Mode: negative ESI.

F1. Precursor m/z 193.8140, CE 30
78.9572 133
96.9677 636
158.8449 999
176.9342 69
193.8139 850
Likely inorganic or metal-containing ion. Confidence 0.80. Retention 75 s.

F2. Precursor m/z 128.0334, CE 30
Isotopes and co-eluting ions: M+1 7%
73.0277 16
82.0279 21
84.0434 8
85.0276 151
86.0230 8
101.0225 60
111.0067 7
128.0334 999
Mass differences fit HCN to 101.0225, HNCO to 85.0276, CH2O2 to 82.0279. Retention 73 s.

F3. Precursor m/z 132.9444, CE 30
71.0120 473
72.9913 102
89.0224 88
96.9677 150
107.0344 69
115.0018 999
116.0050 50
Unknown. The spectrum may be mixed. Retention 76 s.

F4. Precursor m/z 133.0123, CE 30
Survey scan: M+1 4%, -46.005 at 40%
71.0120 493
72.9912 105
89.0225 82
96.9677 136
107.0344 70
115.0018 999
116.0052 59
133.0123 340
Mass differences fit H2O to 115.0018, C2H4O2 to 72.9912. Retention 76 s.

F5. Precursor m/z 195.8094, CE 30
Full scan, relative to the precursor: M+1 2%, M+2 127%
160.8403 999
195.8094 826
Likely inorganic or metal-containing ion. Confidence 0.80. Retention 71 s.

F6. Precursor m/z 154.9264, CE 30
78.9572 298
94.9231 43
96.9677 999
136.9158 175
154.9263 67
Likely inorganic or metal-containing ion. Confidence 0.80. Retention 75 s.

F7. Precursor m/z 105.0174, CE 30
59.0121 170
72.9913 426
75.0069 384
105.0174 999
Mass differences fit CH2O to 75.0069, CH4O to 72.9913, CH2O2 to 59.0121. Retention 72 s.

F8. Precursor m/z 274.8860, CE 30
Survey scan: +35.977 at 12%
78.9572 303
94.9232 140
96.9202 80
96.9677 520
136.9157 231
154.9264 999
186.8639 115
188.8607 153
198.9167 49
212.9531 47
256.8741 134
Likely inorganic or metal-containing ion. Confidence 0.80. Retention 74 s.

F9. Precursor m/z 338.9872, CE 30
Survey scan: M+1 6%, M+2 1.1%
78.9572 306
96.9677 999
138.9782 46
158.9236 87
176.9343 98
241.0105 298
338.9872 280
Composition C6H13O12P2-; not identified further. Another ion of the same compound would help confirm this. Some main peaks are unassigned, so the spectrum may be mixed. Retention 72 s.

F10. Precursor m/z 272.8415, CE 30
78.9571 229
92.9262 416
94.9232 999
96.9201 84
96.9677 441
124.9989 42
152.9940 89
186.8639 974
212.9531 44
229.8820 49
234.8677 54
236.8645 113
Likely inorganic or metal-containing ion. Confidence 0.80. Retention 72 s.

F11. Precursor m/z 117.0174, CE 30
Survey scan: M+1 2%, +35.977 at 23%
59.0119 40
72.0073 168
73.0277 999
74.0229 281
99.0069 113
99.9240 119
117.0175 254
Mass differences fit H2O to 99.0069, CO2 to 73.0277. Retention 76 s.

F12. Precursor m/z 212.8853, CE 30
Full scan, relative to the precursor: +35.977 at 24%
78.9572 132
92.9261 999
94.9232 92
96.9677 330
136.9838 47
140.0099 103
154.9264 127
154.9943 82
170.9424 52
Likely inorganic or metal-containing ion. Confidence 0.80. Retention 74 s.

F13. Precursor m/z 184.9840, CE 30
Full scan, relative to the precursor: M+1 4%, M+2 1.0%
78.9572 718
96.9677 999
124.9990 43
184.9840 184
Likely inorganic or metal-containing ion. This scan alone may not settle the call. Confidence 0.78. Retention 73 s.

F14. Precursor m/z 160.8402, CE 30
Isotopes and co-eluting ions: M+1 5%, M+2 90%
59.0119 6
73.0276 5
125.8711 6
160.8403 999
Likely inorganic or metal-containing ion. This scan alone may not settle the call. Confidence 0.78. Retention 71 s.

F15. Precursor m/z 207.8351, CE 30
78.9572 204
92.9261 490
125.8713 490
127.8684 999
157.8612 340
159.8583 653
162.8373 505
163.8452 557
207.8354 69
Likely inorganic or metal-containing ion. Confidence 0.80. Retention 72 s.

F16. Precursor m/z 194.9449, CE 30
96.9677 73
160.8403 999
Likely inorganic or metal-containing ion. Confidence 0.80. Retention 73 s.

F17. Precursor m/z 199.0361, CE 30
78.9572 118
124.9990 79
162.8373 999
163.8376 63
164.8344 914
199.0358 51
Likely inorganic or metal-containing ion. Confidence 0.80. The spectrum may be mixed. Retention 75 s.

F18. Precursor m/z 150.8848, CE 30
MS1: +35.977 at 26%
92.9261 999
Likely inorganic or metal-containing ion. Confidence 0.80. Retention 75 s.

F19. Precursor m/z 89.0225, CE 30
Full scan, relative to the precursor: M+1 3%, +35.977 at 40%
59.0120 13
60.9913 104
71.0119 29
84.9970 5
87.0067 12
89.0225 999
Mass differences fit H2O to 71.0119, C2H4 to 60.9913, CH2O to 59.0120. Retention 76 s.

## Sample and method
Sample origin: Homo sapiens
Treatment: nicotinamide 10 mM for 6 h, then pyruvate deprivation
Strain: RKO
Material: colorectal cancer cells
Genotype: SIRT3 knockdown (shSIRT3)
Method: negative mode, HSS T3 reversed phase
Time: 72 h pyruvate deprivation
Data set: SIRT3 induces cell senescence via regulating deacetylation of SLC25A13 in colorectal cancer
